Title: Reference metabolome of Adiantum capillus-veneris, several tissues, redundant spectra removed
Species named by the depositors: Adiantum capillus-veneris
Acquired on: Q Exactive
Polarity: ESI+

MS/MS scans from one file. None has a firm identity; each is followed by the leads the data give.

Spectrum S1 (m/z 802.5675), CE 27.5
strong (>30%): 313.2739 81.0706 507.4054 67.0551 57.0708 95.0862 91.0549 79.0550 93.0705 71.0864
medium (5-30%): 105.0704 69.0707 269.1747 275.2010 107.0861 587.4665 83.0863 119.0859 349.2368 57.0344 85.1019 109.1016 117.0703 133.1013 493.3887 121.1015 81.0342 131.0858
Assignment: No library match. No formula scored well. Small ions: 133.1013 C10H13+, 131.0858 C10H11+, 121.1015 C9H13+, 119.0859 C9H11+, 117.0703 C9H9+, 109.1016 C8H13+, 107.0861 C8H11+, 105.0704 C8H9+, 95.0862 C7H11+, 93.0705 C7H9+, 91.0549 C7H7+, 85.1019 C6H13+. Possible markers: 91.0549 (benzyl or tropylium).

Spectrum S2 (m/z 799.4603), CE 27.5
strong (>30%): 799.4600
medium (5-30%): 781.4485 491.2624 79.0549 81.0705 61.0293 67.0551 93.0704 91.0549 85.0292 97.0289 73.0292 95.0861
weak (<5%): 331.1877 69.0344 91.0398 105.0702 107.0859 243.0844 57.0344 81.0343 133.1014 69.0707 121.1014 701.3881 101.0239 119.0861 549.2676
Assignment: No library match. No formula scored well. Small ions: 133.1014 C10H13+, 121.1014 C9H13+, 119.0861 C9H11+, 107.0859 C8H11+, 105.0702 C8H9+, 101.0239 C4H5O3+, 97.0289 C5H5O2+, 95.0861 C7H11+, 93.0704 C7H9+, 91.0549 C7H7+, 81.0705 C6H9+, 79.0549 C6H7+. Possible markers: 91.0549 (benzyl or tropylium).

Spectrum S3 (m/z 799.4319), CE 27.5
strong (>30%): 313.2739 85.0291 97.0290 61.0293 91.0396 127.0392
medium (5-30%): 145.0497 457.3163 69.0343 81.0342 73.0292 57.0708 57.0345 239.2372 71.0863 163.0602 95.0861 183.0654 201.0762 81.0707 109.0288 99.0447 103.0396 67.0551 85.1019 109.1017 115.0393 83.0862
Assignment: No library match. No formula scored well. Small ions: 163.0602 C6H11O5+, 145.0497 C6H9O4+, 127.0392 C6H7O3+, 115.0393 C5H7O3+, 109.1017 C8H13+, 109.0288 C6H5O2+, 103.0396 C4H7O3+, 99.0447 C5H7O2+, 97.0290 C5H5O2+, 95.0861 C7H11+, 91.0396 C3H7O3+, 85.0291 C4H5O2+, 83.0862 C6H11+. Possible markers: 163.0602 (hexose oxonium).

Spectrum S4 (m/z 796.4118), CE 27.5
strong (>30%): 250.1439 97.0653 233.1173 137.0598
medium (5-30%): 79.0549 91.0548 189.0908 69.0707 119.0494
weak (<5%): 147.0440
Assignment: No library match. No formula scored well. Small ions: 97.0653 C6H9O+, 91.0548 C7H7+, 79.0549 C6H7+.

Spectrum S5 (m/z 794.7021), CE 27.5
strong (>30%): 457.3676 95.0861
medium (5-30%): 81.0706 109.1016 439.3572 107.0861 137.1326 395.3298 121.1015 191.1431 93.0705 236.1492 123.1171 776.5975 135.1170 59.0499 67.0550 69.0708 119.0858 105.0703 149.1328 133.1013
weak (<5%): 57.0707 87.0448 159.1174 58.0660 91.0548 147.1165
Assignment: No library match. No formula scored well. Small ions: 149.1328 C11H17+, 137.1326 C10H17+, 135.1170 C10H15+, 133.1013 C10H13+, 123.1171 C9H15+, 121.1015 C9H13+, 119.0858 C9H11+, 109.1016 C8H13+, 107.0861 C8H11+, 105.0703 C8H9+, 95.0861 C7H11+, 93.0705 C7H9+, 81.0706 C6H9+.

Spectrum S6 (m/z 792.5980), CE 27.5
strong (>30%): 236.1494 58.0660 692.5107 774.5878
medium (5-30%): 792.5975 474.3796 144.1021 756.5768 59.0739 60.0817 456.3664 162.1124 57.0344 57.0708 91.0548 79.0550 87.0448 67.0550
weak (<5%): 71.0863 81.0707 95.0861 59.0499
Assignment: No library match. No formula scored well. Losses from the precursor: H2O to 774.5878, 2 H2O to 756.5768. Small ions: 162.1124 C7H16NO3+, 144.1021 C7H14NO2+, 91.0548 C7H7+, 87.0448 C4H7O2+.

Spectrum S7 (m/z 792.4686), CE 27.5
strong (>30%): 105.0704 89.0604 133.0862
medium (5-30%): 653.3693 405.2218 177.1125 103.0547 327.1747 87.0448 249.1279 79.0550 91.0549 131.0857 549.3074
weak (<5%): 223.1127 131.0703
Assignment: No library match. No formula scored well. Small ions: 133.0862 C6H13O3+, 131.0857 C10H11+, 105.0704 C8H9+, 103.0547 C8H7+, 91.0549 C7H7+, 89.0604 C4H9O2+. Possible markers: 133.0862 (polyethylene glycol unit), 89.0604 (polyethylene glycol unit).

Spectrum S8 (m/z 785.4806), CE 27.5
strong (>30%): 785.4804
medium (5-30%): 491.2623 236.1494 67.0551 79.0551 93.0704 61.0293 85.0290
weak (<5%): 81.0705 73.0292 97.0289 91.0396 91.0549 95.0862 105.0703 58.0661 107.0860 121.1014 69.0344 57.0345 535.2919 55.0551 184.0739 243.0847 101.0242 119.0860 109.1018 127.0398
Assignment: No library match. No formula scored well. Small ions: 127.0398 C6H7O3+, 121.1014 C9H13+, 119.0860 C9H11+, 109.1018 C8H13+, 107.0860 C8H11+, 105.0703 C8H9+, 97.0289 C5H5O2+, 95.0862 C7H11+, 93.0704 C7H9+, 91.0549 C7H7+, 91.0396 C3H7O3+, 85.0290 C4H5O2+, 81.0705 C6H9+. Possible markers: 91.0549 (benzyl or tropylium).

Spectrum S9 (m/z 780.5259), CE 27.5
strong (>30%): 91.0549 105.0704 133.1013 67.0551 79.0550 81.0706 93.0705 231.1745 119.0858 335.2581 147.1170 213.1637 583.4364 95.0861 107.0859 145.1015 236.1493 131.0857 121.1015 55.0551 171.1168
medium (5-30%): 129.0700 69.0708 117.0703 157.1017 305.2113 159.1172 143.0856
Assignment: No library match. No formula scored well. Small ions: 171.1168 C13H15+, 159.1172 C12H15+, 157.1017 C12H13+, 147.1170 C11H15+, 145.1015 C11H13+, 143.0856 C11H11+, 133.1013 C10H13+, 131.0857 C10H11+, 129.0700 C10H9+, 121.1015 C9H13+, 119.0858 C9H11+, 117.0703 C9H9+, 107.0859 C8H11+, 105.0704 C8H9+, 95.0861 C7H11+, 93.0705 C7H9+, 91.0549 C7H7+. Possible markers: 91.0549 (benzyl or tropylium).

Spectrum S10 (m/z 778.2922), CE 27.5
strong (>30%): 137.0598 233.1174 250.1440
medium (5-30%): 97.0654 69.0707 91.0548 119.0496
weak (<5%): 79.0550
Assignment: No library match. No formula scored well. Small ions: 97.0654 C6H9O+, 91.0548 C7H7+. Possible markers: 91.0548 (benzyl or tropylium).

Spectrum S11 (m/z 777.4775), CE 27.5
strong (>30%): 291.1955 [C18H27O3+] 67.0551 [C5H7+] 307.2268 [C19H31O3+] 81.0705 [C6H9+] 79.0550 [C6H7+] 93.0705 [C7H9+] 597.4155 [C37H57O6+] 109.0652 [C7H9O+] 95.0497 [C6H7O+] 91.0548 [C7H7+] 95.0861 [C7H11+] 105.0703 [C8H9+] 135.0805 [C9H11O+] 273.1851 [C18H25O2+] 107.0860 [C8H11+] 57.0344 [C3H5O+] 131.0859 [C10H11+]
medium (5-30%): 121.1014 [C9H13+] 55.0551 [C4H7+] 113.0600 [C6H9O2+] 117.0703 [C9H9+] 119.0860 [C9H11+] 145.1014 [C11H13+] 69.0707 [C5H9+] 55.0188 [C3H3O+] 365.2317 133.1014 [C10H13+] 61.0293 [C2H5O2+]
Assignment: Tentative composition C43H69O12+. Confidence 0.81.

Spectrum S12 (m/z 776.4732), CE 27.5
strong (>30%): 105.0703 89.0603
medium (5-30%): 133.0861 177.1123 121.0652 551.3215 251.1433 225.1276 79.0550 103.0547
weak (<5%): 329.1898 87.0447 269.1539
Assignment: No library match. No formula scored well. Small ions: 133.0861 C6H13O3+, 121.0652 C8H9O+, 105.0703 C8H9+, 103.0547 C8H7+, 89.0603 C4H9O2+. Possible markers: 133.0861 (polyethylene glycol unit), 89.0603 (polyethylene glycol unit).

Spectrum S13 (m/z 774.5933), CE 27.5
strong (>30%): 89.0603 [C4H9O2+] 133.0861 [C6H13O3+] 57.0708 [C4H9+]
medium (5-30%): 71.0863 [C5H11+] 177.1122 [C8H17O4+] 85.1018 [C6H13+] 87.0448 [C4H7O2+] 73.0656 [C4H9O+] 117.0913 [C6H13O2+] 59.0500 [C3H7O+] 299.2943 [C19H39O2+] 97.1017 [C7H13+] 69.0707 [C5H9+] 83.0862 [C6H11+]
Assignment: Likely formula C39H80O13 ([M+NH4]+, ion C39H84NO13+). Confidence 0.79.
Possible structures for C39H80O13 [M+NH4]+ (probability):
CCCCCCCCCCCCCCCOCCOCCOCCOCCOCCOCCOCCOCCOCCOCCOCCOCCO: 0.08
CCCCCCCCCCCCCOCC(C)OCC(C)OCCOCCOCCOCCOCCOCCOCCOCCOCCOCCO (in silico): 0.03
CCCCCCCCCCCCOCC(C)OCC(C)OCC(C)OCCOCCOCCOCCOCCOCCOCCOCCOCCO (in silico): 0.03
none of these: 0.86

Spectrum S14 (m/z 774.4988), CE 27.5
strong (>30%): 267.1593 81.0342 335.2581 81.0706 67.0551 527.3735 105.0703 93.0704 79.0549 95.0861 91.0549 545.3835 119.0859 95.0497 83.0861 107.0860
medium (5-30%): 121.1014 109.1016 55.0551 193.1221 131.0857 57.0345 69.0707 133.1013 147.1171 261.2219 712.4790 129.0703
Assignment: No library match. No formula scored well. Small ions: 147.1171 C11H15+, 133.1013 C10H13+, 131.0857 C10H11+, 129.0703 C10H9+, 121.1014 C9H13+, 119.0859 C9H11+, 109.1016 C8H13+, 107.0860 C8H11+, 105.0703 C8H9+, 95.0861 C7H11+, 95.0497 C6H7O+, 93.0704 C7H9+, 91.0549 C7H7+, 83.0861 C6H11+. Possible markers: 91.0549 (benzyl or tropylium).

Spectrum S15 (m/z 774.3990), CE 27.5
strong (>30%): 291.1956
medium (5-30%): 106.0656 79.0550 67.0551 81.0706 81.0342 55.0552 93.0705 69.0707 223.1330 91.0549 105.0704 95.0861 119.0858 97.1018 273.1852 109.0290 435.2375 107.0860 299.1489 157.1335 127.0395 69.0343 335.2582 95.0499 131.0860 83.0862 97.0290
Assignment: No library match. No formula scored well. Small ions: 157.1335 C8H17N2O+, 131.0860 C10H11+, 127.0395 C6H7O3+, 119.0858 C9H11+, 109.0290 C6H5O2+, 107.0860 C8H11+, 106.0656 C7H8N+, 105.0704 C8H9+, 97.1018 C7H13+, 97.0290 C5H5O2+, 95.0861 C7H11+, 93.0705 C7H9+, 91.0549 C7H7+.

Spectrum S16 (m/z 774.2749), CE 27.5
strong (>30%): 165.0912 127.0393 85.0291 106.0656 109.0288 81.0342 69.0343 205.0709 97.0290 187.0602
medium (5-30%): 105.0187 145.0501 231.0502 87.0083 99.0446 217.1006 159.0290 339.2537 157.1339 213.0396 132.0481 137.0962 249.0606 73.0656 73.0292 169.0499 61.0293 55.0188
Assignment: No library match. No formula scored well. Small ions: 169.0499 C8H9O4+, 159.0290 C6H7O5+, 157.1339 C8H17N2O+, 145.0501 C6H9O4+, 137.0962 C9H13O+, 127.0393 C6H7O3+, 109.0288 C6H5O2+, 106.0656 C7H8N+, 105.0187 C3H5O4+, 99.0446 C5H7O2+, 97.0290 C5H5O2+, 87.0083 C3H3O3+, 85.0291 C4H5O2+.

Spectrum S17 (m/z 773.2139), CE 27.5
strong (>30%): 303.0500 [C15H11O7+]
medium (5-30%): 465.1033 [C21H21O12+] 85.0291 [C4H5O2+] 71.0500 [C4H7O+]
Assignment: Likely formula C33H40O21 ([M+H]+, ion C33H41O21+). Confidence 1.00.
Possible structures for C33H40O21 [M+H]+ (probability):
CC1OC(OC2C(Oc3c(-c4ccc(O)c(O)c4)oc4cc(OC5OC(CO)C(O)C(O)C5O)cc(O)c4c3=O)OC(CO)C(O)C2O)C(O)C(O)C1O: 0.08
CC1OC(OCC2OC(Oc3c(-c4ccc(O)cc4)oc4cc(O)c(OC5OC(CO)C(O)C(O)C5O)c(O)c4c3=O)C(O)C(O)C2O)C(O)C(O)C1O: 0.04
CC1OC(OCC2OC(Oc3cc(O)c4c(=O)c(OC5OC(CO)C(O)C(O)C5O)c(-c5ccc(O)c(O)c5)oc4c3)C(O)C(O)C2O)C(O)C(O)C1O: 0.03
none of these: 0.85

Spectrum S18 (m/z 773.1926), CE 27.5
strong (>30%): 163.0391 [C9H7O3+]
medium (5-30%): 135.0443 [C8H7O2+] 145.0285 [C9H5O2+] 117.0339 [C8H5O+] 303.0500 [C15H11O7+] 345.0606 [C17H13O8+] 89.0392 [C7H5+]
weak (<5%): 449.1087 [C21H21O11+] 307.0815 [C15H15O7+]
Assignment: [M+H]+ of C36H36O19; a weak lead is CC1OC(Oc2c(-c3ccc(O)c(O)c3)oc3cc(O)cc(O)c3c2=O)C(OC2OC(COC(=O)C=Cc3ccc(O)c(O)c3)C(O)C(O)C2O)C(O)C1O or something close to it. Confidence 0.51.
Possible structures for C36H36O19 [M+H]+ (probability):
CC1OC(Oc2c(-c3ccc(O)c(O)c3)oc3cc(O)cc(O)c3c2=O)C(OC2OC(COC(=O)C=Cc3ccc(O)c(O)c3)C(O)C(O)C2O)C(O)C1O: 0.33
CC1OC(Oc2cc(O)c3c(=O)c(OC4OC(COC(=O)C=Cc5ccc(O)c(O)c5)C(O)C(O)C4O)c(-c4ccc(O)c(O)c4)oc3c2)C(O)C(O)C1O: 0.03
none of these: 0.64

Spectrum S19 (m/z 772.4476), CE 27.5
strong (>30%): 283.1540 [C15H23O5+] 79.0550 [C6H7+] 81.0706 [C6H9+] 93.0705 [C7H9+] 477.2853 [C27H41O7+] 67.0551 [C5H7+] 91.0548 [C7H7+] 105.0704 [C8H9+] 557.3478 107.0859 [C8H11+] 55.0551 [C4H7+] 145.1013 [C11H13+] 163.1116 [C11H15O+] 69.0707 [C5H9+] 81.0342 [C5H5O+] 275.2008 [C18H27O2+] 119.0859 [C9H11+] 349.2374 [C21H33O4+] 95.0862 [C7H11+] 121.1016 [C9H13+] 227.1285 [C12H19O4+] 117.0702 [C9H9+]
medium (5-30%): 83.0862 [C6H11+] 131.0856 [C10H11+] 107.0495 [C7H7O+] 133.1015 [C10H13+] 83.0498 [C5H7O+] 135.1171 [C10H15+]
Assignment: Likely formula C39H62O14 ([M+NH4]+, ion C39H66NO14+). Confidence 0.82.
